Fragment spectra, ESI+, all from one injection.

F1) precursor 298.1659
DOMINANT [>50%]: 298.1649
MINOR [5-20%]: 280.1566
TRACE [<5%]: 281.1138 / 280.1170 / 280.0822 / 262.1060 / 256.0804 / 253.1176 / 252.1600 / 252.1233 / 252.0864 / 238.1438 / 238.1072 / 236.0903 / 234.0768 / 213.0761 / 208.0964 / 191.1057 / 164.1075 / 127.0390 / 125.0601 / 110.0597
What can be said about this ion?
Best ion formula, uncertain: C15H24NO5+. This scan alone may not settle the call. Retention 1.9 min.

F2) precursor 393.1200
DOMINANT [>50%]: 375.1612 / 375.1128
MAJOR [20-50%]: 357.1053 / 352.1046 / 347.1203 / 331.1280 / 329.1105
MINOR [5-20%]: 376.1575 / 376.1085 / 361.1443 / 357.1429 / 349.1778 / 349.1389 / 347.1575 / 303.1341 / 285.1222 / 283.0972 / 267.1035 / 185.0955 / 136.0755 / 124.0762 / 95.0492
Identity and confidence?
Neutral losses: HCl to 357.1429. Small ions: 124.0762 C7H10NO+, 95.0492 C6H7O+. No confident formula. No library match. Retention 2.1 min.

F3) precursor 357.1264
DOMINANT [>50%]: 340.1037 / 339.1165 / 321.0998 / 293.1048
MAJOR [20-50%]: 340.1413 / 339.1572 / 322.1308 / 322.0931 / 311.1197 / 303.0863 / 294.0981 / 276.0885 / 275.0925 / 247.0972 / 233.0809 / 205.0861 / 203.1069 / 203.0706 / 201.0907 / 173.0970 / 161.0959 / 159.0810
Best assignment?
Best ion formula, uncertain: C19H21N2O3S+. Retention 2.2 min.
Peak assignments: 159.0810 C11H11O+; 161.0959 C11H13O+; 173.0970 C12H13O+; 201.0907 C13H13O2+; 203.0706 C12H11O3+; 203.1069 C13H15O2+; 205.0861 C12H13O3+; 276.0885 C17H12N2O2+•; 293.1048 C18H15NO3+•; 311.1197 C18H19N2OS+; 322.1308 C19H18N2O3+•; 339.1165 C19H19N2O2S+

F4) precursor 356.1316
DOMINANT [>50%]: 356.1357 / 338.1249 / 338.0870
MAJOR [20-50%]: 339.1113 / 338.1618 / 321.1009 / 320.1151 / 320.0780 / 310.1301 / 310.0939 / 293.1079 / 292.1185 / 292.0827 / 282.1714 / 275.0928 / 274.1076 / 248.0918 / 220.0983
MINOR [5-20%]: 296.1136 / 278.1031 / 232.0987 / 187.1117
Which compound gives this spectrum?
Best ion formula, uncertain: C16H22NO8+. Retention 2.2 min.
Peak assignments: 187.1117 C13H15O+; 248.0918 C13H14NO4+; 274.1076 C15H16NO4+; 275.0928 C15H15O5+; 278.1031 C14H16NO5+; 292.0827 C14H14NO6+; 292.1185 C15H18NO5+; 296.1136 C14H18NO6+; 310.0939 C14H16NO7+; 310.1301 C15H20NO6+; 338.1249 C16H20NO7+; 356.1357 precursor

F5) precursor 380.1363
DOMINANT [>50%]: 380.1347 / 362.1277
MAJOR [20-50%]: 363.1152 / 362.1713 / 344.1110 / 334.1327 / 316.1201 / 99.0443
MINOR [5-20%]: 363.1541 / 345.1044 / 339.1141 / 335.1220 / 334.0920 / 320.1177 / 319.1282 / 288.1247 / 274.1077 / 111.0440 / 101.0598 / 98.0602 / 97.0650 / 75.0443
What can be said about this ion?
Best ion formula, uncertain: C18H23ClN3O4+. Retention 2.5 min.
Peak assignments: 75.0443 C3H7O2+; 97.0650 C6H9O+; 98.0602 C5H8NO+; 99.0443 C5H7O2+; 101.0598 C5H9O2+; 111.0440 C6H7O2+; 274.1077 C15H16NO4+; 288.1247 C16H19ClN3+; 316.1201 C17H19ClN3O+; 334.1327 C17H21ClN3O2+; 362.1277 C18H21ClN3O3+; 380.1347 precursor

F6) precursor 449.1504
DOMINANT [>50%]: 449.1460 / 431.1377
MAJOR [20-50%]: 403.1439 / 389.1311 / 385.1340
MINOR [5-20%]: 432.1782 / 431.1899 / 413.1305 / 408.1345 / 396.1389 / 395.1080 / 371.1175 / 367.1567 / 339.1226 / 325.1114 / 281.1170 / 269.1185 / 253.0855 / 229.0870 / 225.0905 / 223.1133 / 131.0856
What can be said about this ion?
Neutral losses: 2 H2O to 413.1305, CH2O2 to 403.1439, C2H4O2 to 389.1311, CH2O2 + H2O to 385.1340. Small ions: 131.0856 C10H11+. Formula candidates: C22H27Cl2N4O2+ (score 0.15, explains 86%). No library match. Retention 2.7 min.

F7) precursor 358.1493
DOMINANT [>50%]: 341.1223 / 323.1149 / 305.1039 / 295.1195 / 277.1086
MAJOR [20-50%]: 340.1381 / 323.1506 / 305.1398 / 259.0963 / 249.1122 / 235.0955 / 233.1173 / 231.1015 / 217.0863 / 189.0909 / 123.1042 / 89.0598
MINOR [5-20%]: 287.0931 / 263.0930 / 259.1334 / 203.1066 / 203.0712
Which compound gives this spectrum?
Composition C16H24NO8+; not identified further. Retention 2.9 min.
Peak assignments: 89.0598 C4H9O2+; 189.0909 C12H13O2+; 203.1066 C13H15O2+; 217.0863 C13H13O3+; 231.1015 C14H15O3+; 233.1173 C14H17O3+; 235.0955 C13H15O4+; 249.1122 C14H17O4+; 259.0963 C15H15O4+; 277.1086 C15H17O5+; 340.1381 C16H22NO7+; 341.1223 C16H21O8+

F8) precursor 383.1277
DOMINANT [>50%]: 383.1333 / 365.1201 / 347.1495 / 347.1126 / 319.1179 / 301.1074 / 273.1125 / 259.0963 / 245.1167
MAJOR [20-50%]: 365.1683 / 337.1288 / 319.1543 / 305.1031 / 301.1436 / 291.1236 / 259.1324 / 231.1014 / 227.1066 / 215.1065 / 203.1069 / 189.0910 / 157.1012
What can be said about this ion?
Likely calcium adduct ion: CaC18H28O4Cl+. Retention 3.3 min.

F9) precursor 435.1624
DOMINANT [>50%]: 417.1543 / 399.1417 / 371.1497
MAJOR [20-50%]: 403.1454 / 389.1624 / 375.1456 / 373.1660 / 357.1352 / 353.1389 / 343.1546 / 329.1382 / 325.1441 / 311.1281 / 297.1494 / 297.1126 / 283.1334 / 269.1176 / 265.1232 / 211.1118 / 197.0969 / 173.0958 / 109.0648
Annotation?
Likely metal adduct ion. Retention 3.6 min.

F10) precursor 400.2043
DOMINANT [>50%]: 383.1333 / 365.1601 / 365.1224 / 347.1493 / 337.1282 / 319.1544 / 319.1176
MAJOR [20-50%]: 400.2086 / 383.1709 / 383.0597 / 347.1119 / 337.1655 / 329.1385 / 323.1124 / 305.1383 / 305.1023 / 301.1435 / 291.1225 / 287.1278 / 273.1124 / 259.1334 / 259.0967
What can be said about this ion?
Likely metal adduct ion. Retention 3.7 min.

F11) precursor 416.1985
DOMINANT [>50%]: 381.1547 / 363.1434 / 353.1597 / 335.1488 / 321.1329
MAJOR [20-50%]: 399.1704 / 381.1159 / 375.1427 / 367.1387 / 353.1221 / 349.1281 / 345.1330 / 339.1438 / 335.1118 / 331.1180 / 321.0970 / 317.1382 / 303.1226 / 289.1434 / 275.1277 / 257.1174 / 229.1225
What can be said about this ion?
Likely metal adduct ion. Retention 3.7 min.

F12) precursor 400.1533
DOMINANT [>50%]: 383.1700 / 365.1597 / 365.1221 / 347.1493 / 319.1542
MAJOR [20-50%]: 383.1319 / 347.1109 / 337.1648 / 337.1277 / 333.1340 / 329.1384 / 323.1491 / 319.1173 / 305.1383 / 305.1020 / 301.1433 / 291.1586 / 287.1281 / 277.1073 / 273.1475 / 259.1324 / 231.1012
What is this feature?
Likely metal adduct ion. Retention 3.8 min.

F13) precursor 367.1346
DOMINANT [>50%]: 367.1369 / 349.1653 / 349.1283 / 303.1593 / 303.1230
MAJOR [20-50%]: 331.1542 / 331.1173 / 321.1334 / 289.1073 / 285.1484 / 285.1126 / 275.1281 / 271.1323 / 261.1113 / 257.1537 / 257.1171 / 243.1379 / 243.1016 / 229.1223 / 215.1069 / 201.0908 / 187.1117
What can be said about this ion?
Likely calcium adduct ion: CaC18H28O3Cl+. Retention 3.8 min.

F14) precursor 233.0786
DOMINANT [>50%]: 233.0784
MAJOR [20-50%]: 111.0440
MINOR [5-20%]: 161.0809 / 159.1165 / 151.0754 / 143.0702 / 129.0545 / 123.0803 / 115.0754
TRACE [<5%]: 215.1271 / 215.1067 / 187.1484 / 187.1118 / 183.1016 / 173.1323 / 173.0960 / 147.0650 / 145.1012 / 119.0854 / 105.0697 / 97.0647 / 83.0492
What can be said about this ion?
Best ion formula, uncertain: C11H14NaO4+. Retention 4.1 min.
Peak assignments: 83.0492 C5H7O+; 97.0647 C6H9O+; 105.0697 C8H9+; 111.0440 C6H7O2+; 115.0754 C6H11O2+; 119.0854 C9H11+; 123.0803 C8H11O+; 129.0545 C6H9O3+; 143.0702 C7H11O3+; 147.0650 C6H11O4+; 151.0754 C9H11O2+; 161.0809 C7H13O4+; 233.0784 precursor

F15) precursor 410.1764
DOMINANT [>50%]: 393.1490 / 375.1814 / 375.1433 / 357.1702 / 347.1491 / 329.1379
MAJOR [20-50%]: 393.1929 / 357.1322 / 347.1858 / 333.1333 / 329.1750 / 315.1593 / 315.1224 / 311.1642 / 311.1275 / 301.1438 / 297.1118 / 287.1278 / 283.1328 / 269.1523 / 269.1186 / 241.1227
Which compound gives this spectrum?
Neutral losses: NH3 to 393.1490. No confident formula. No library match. Retention 4.2 min.

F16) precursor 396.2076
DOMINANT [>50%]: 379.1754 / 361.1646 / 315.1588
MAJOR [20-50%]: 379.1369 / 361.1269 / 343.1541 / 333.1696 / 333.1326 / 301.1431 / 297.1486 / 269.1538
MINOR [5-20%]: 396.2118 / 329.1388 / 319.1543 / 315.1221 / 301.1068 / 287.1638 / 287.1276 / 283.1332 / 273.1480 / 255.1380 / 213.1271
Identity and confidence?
No confident formula. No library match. Retention 4.3 min.

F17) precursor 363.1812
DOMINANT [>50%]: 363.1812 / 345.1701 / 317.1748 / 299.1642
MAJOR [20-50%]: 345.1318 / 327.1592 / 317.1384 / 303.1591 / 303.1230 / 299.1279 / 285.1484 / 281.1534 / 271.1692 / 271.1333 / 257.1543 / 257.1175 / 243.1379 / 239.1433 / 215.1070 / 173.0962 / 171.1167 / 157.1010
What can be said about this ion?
C20H27O6+; most likely C20H26O6 as [M+H]+. No structure assigned. Retention 4.4 min.
Peak assignments: 157.1010 C12H13+; 171.1167 C13H15+; 173.0962 C12H13O+; 215.1070 C14H15O2+; 239.1433 C17H19O+; 243.1379 C16H19O2+; 257.1175 C16H17O3+; 257.1543 C17H21O2+; 271.1333 C17H19O3+; 271.1692 C18H23O2+; 281.1534 C19H21O2+; 285.1484 C18H21O3+; 299.1279 C18H19O4+; 299.1642 C19H23O3+; 303.1230 C17H19O5+; 303.1591 C18H23O4+; 317.1384 C18H21O5+; 317.1748 C19H25O4+; 327.1592 C20H23O4+; 345.1701 C20H25O5+; 363.1812 precursor

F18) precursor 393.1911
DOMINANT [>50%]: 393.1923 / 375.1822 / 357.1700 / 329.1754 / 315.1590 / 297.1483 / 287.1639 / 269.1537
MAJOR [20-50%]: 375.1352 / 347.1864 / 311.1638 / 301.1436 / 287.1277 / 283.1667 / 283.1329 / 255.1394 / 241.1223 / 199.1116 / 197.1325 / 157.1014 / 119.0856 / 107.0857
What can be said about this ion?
C21H29O7+; most likely C21H28O7 as [M+H]+. No structure assigned. Class: Prenol lipids. Retention 4.6 min.
Peak assignments: 107.0857 C8H11+; 119.0856 C9H11+; 157.1014 C12H13+; 197.1325 C15H17+; 199.1116 C14H15O+; 241.1223 C16H17O2+; 255.1394 C17H19O2+; 269.1537 C18H21O2+; 283.1329 C18H19O3+; 287.1277 C17H19O4+; 287.1639 C18H23O3+; 297.1483 C19H21O3+; 301.1436 C18H21O4+; 311.1638 C20H23O3+; 315.1590 C19H23O4+; 329.1754 C20H25O4+; 347.1864 C20H27O5+; 357.1700 C21H25O5+; 375.1822 C21H27O6+; 393.1923 precursor

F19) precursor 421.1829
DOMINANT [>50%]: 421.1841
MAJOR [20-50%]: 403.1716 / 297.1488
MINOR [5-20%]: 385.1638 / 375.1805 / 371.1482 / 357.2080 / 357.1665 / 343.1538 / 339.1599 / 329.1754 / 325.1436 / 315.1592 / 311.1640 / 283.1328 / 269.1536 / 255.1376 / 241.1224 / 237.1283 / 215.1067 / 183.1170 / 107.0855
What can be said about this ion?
C22H29O8+; most likely C22H28O8 as [M+H]+. No structure assigned. Retention 4.7 min.
Candidates for C22H28O8 [M+H]+, with the chance of each: 10% CC1CC12C(=O)C1=C(C(=O)C2O)C2(C)CCCC(C)(CC(=O)O)C2C(O)C1OC=O; 90% none of these
Peak assignments: 107.0855 C8H11+; 183.1170 C14H15+; 215.1067 C14H15O2+; 237.1283 C17H17O+; 241.1224 C16H17O2+; 255.1376 C17H19O2+; 269.1536 C18H21O2+; 283.1328 C18H19O3+; 297.1488 C19H21O3+; 311.1640 C20H23O3+; 315.1592 C19H23O4+; 325.1436 C20H21O4+; 329.1754 C20H25O4+; 339.1599 C21H23O4+; 343.1538 C20H23O5+; 371.1482 C21H23O6+; 375.1805 C21H27O6+; 385.1638 C22H25O6+; 421.1841 precursor

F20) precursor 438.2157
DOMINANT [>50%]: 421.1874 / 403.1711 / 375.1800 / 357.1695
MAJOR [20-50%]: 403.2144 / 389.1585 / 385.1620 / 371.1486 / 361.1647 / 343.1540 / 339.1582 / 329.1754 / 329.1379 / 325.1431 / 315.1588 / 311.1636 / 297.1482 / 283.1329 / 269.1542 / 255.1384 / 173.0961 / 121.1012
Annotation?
Small ions: 121.1012 C9H13+. No confident formula. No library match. Retention 4.7 min.

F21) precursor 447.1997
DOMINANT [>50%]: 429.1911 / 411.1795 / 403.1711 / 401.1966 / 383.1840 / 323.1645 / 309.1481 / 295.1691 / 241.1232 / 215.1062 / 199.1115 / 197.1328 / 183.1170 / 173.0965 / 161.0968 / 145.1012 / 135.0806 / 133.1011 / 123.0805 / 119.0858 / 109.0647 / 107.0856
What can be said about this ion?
Best ion formula, uncertain: C24H31O8+. Retention 4.7 min.
Peak assignments: 107.0856 C8H11+; 109.0647 C7H9O+; 119.0858 C9H11+; 123.0805 C8H11O+; 133.1011 C10H13+; 135.0806 C9H11O+; 145.1012 C11H13+; 161.0968 C11H13O+; 173.0965 C12H13O+; 183.1170 C14H15+; 197.1328 C15H17+; 199.1115 C14H15O+; 215.1062 C14H15O2+; 241.1232 C16H17O2+; 295.1691 C20H23O2+; 309.1481 C20H21O3+; 323.1645 C21H23O3+; 383.1840 C23H27O5+; 401.1966 C23H29O6+; 411.1795 C24H27O6+; 429.1911 C24H29O7+

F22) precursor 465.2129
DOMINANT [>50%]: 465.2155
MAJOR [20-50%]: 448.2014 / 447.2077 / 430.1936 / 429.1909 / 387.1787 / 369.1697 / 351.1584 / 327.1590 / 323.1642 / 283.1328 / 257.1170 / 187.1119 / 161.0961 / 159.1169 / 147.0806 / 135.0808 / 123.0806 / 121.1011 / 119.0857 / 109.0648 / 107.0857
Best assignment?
Best ion formula, uncertain: C24H33O9+. Retention 4.8 min.
Candidates for C24H32O9 [M+H]+, with the chance of each: 9% Renillafoulin A, CC(=O)OC1CCC(C)=CC2OC(=O)C(C)C2(O)C(OC(C)=O)C2C(C)(O)C(=O)C=CC12C; 4% CC(=O)OC1CC(C)=CC2OC(=O)C3(C)OC23C(O)C2C(C)C(O)C=CC2(C)C1OC(C)=O; 87% none of these
Peak assignments: 107.0857 C8H11+; 109.0648 C7H9O+; 119.0857 C9H11+; 121.1011 C9H13+; 123.0806 C8H11O+; 135.0808 C9H11O+; 147.0806 C10H11O+; 159.1169 C12H15+; 161.0961 C11H13O+; 187.1119 C13H15O+; 257.1170 C16H17O3+; 283.1328 C18H19O3+; 323.1642 C21H23O3+; 327.1590 C20H23O4+; 351.1584 C22H23O4+; 369.1697 C22H25O5+; 387.1787 C22H27O6+; 429.1909 C24H29O7+; 465.2155 precursor

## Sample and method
Source given for the study: environmental samples
Acquired on: Q Exactive
Preparation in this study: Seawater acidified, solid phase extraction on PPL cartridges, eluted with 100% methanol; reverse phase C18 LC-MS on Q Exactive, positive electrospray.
Extract: solid phase extraction (PPL), methanol
Method: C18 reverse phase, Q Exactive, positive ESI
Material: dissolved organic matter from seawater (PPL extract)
Title: Lab ETNP 2017 and 2018
